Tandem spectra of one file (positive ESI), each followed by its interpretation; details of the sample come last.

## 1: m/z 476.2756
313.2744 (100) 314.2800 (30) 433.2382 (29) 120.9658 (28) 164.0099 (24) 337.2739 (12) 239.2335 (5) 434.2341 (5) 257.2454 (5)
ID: C21H44NNaO7P+; most likely C21H44NO7P as [M+Na]+. No structure assigned. Class: Glycerophospholipids. RT 6.9 min.

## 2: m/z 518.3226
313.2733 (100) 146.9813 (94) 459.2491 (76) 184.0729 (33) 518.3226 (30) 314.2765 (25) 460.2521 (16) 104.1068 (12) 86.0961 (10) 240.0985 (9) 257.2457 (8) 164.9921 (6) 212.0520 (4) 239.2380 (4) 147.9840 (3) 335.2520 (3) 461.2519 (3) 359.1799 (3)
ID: Neutral losses: C3H9N to 459.2491. A weak lead: LPC 16:0, C24H50NO7P, [M+Na]+. RT 6.9 min.

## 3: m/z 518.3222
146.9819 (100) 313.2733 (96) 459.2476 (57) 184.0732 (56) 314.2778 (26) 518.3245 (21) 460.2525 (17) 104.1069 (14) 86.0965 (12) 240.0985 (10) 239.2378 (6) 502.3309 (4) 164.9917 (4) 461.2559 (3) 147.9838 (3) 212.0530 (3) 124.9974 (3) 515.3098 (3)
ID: Neutral losses: C3H9N to 459.2476. Probably LPC 16:0, C24H50NO7P, as [M+Na]+. RT 6.9 min.

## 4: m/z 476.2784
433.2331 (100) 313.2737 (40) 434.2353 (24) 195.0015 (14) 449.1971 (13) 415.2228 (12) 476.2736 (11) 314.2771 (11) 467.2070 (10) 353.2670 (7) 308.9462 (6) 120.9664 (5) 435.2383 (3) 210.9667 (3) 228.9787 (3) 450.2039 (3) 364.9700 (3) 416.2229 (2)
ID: Formula candidates: C23H43NO7P+ (43% of fragment height). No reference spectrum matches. RT 7.0 min.

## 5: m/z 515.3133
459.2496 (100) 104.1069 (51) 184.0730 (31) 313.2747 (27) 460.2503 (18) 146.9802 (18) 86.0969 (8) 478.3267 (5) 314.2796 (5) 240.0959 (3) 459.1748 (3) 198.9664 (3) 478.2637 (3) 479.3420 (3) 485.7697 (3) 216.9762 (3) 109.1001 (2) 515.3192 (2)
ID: Neutral losses: C4H8 to 459.2496. Small ions: 104.1069 C5H14NO+, 86.0969 C5H12N+. Possible markers: 104.1069 (choline). No formula scored well. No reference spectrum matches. RT 7.1 min.

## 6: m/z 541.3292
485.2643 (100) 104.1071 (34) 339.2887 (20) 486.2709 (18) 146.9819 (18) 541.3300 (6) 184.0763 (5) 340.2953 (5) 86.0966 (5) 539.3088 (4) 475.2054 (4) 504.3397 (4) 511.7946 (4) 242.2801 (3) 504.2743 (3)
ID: Neutral losses: C4H8 to 485.2643. Small ions: 104.1071 C5H14NO+. Possible markers: 104.1071 (choline). No formula scored well. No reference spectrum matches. RT 7.2 min.

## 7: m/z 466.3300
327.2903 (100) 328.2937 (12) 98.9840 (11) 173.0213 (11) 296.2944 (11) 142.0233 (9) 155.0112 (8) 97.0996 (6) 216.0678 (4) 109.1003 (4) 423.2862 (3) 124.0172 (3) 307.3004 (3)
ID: C23H49NO6P+; most likely C23H48NO6P as [M+H]+. No structure assigned. Class: Glycerophospholipids. RT 7.3 min.

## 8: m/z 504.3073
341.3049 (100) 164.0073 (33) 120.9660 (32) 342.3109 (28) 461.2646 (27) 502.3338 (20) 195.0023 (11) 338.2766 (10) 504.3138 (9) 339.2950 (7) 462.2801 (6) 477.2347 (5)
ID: Probably LPE 18:0, C23H48NO7P, as [M+Na]+. RT 7.5 min.

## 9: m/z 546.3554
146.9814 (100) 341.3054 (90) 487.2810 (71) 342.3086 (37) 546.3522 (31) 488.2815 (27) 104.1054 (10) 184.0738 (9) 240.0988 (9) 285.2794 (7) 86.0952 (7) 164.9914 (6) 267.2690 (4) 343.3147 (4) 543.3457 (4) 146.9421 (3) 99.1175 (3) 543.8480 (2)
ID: Neutral losses: C3H9N to 487.2810. Probably LPC 18:0, C26H54NO7P, as [M+Na]+. RT 7.5 min.

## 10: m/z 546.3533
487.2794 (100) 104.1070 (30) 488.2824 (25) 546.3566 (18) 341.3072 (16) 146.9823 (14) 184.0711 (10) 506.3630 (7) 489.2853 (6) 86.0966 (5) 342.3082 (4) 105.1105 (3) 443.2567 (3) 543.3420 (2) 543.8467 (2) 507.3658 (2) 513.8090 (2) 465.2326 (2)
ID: Neutral losses: C3H9N to 487.2794. A weak lead: LPC 18:0, C26H54NO7P, [M+Na]+. RT 7.7 min.

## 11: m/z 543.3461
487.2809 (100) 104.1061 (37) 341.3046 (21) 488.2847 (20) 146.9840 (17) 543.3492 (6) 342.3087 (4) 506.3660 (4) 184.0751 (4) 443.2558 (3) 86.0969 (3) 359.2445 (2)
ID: Neutral losses: C4H8 to 487.2809. Small ions: 104.1061 C5H14NO+. Possible markers: 104.1061 (choline). No formula scored well. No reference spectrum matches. RT 7.7 min.

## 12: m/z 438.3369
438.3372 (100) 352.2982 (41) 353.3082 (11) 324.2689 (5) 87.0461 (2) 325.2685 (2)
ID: Formula candidates: C29H44NO2+ (80% of fragment height). The first would be C29H43NO2 as [M+H]+. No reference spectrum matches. RT 7.9 min.

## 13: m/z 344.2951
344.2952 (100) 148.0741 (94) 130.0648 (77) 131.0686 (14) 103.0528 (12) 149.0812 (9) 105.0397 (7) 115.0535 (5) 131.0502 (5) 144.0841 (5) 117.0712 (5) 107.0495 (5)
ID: Small ions: 130.0648 C9H8N+, 115.0535 C9H7+. Possible markers: 130.0648 (indole methylene). No formula scored well. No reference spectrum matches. RT 9.0 min.

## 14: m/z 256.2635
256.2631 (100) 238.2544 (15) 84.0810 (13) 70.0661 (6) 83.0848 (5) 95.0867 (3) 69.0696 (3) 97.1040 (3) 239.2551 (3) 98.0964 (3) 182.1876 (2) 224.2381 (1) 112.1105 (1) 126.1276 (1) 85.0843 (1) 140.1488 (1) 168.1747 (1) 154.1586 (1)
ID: The ion is C16H34NO+. This scan alone may not settle the call. RT 9.2 min.

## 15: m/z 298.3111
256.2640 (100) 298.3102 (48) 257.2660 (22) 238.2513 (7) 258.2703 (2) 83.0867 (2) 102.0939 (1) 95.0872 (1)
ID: Neutral losses: C3H6 to 256.2640. [M+H]+ of C19H39NO; a weak lead is N-ethylheptadecanamide, CCCCCCCCCCCCCCCCC(=O)NCC or something close to it. Class: Fatty Acyls. This scan alone may not settle the call. RT 9.2 min.

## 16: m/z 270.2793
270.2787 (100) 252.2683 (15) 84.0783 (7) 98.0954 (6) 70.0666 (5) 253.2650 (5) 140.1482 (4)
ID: Neutral losses: H2O to 252.2683. C17H36NO+; most likely C17H35NO as [M+H]+. No structure assigned. This scan alone may not settle the call. RT 9.5 min.

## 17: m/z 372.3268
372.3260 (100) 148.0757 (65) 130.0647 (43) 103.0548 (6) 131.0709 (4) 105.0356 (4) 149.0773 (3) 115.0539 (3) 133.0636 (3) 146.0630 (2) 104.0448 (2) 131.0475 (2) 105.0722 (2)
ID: C25H42NO+; most likely C25H41NO as [M+H]+. No structure assigned. RT 9.5 min.
Possible structures for C25H41NO [M+H]+ (probability): N-hexadecyl-3-phenylprop-2-enamide, CCCCCCCCCCCCCCCCNC(=O)C=Cc1ccccc1: 0.21; CCCCCCCCCCCCCCCC[N+]([O-])=CC=Cc1ccccc1 (in silico): 0.15; other: 0.64

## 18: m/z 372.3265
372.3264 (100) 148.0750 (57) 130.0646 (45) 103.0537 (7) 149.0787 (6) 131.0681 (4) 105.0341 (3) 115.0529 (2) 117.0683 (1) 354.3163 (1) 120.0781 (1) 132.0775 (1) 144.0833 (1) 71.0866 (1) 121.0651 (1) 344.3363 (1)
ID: C25H42NO+; most likely C25H41NO as [M+H]+. No structure assigned. RT 9.6 min.
Possible structures for C25H41NO [M+H]+ (probability): N-hexadecyl-3-phenylprop-2-enamide, CCCCCCCCCCCCCCCCNC(=O)C=Cc1ccccc1: 0.21; CCCCCCCCCCCCCCCC[N+]([O-])=CC=Cc1ccccc1 (in silico): 0.15; other: 0.64

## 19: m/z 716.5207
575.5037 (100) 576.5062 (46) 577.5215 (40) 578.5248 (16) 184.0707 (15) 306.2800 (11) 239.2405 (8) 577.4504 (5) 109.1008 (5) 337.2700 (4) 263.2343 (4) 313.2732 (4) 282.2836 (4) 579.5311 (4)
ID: Best ion formula, uncertain: C39H75NO8P+. This scan alone may not settle the call. RT 9.6 min.

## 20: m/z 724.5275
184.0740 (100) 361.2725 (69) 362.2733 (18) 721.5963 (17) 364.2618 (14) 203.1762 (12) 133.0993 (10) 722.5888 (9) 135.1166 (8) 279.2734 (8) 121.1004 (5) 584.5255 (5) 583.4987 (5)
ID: The ion is C41H75NO7P+. Class: Glycerophospholipids. This scan alone may not settle the call. RT 9.7 min.

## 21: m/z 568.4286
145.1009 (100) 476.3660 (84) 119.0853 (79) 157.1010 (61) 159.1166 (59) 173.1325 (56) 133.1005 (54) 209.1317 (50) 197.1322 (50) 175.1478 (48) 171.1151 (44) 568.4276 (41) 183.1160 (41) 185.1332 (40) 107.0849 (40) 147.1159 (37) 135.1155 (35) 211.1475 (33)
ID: Small ions: 157.1010 C12H13+, 145.1009 C11H13+, 119.0853 C9H11+. Formula candidates: C36H59NO2P+ (91% of fragment height). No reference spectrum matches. RT 9.7 min.

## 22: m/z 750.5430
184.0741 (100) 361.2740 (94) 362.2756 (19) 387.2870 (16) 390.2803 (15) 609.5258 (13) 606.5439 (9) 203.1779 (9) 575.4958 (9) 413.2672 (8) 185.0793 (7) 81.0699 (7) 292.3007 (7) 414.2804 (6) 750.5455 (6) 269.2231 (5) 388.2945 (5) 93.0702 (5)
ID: The ion is C43H77NO7P+. RT 9.7 min.

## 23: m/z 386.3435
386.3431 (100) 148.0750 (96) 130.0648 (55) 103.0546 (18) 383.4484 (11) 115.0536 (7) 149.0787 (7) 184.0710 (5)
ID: Small ions: 130.0648 C9H8N+, 115.0536 C9H7+, 103.0546 C8H7+. Possible markers: 130.0648 (indole methylene). Formula candidates: C26H44NO+ (75% of fragment height). The first would be C26H43NO as [M+H]+. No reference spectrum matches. RT 9.8 min.

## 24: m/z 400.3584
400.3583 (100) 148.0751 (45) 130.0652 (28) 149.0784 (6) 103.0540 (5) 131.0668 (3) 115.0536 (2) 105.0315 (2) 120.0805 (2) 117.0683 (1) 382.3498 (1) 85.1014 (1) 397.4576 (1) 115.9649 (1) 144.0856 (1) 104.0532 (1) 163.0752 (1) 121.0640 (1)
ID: Best ion formula, uncertain: C27H46NO+. This scan alone may not settle the call. RT 10.1 min.
Possible structures for C27H45NO [M+H]+ (probability): 3-octadecylimino-1,2-dihydroinden-4-ol, CCCCCCCCCCCCCCCCCCN=C1CCc2cccc(O)c21: 0.16; other: 0.84

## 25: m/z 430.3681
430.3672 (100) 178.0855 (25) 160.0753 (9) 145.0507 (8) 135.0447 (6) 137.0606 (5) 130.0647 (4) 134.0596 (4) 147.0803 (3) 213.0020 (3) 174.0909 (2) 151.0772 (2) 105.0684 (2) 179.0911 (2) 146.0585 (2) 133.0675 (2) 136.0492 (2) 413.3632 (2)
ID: Small ions: 145.0507 C7H5N4+, 130.0647 C9H8N+. Possible markers: 130.0647 (indole methylene). No formula scored well. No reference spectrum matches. RT 10.2 min.

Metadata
Source given for the study: food metagenome
MS platform: maXis
Preparation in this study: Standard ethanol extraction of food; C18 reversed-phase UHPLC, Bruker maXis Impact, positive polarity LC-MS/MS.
Method: C18 RP-UHPLC, maXis Impact, positive LC-MS/MS
Material: Egg_omelet_or_scrambled_egg_from_fast_food_restaurant
Extract: ethanol
Study: GFOP - Food - Plate13 complex
Keywords: Global FoodOmics, GFOP, food, complex foods, metabolome, microbiome
Repository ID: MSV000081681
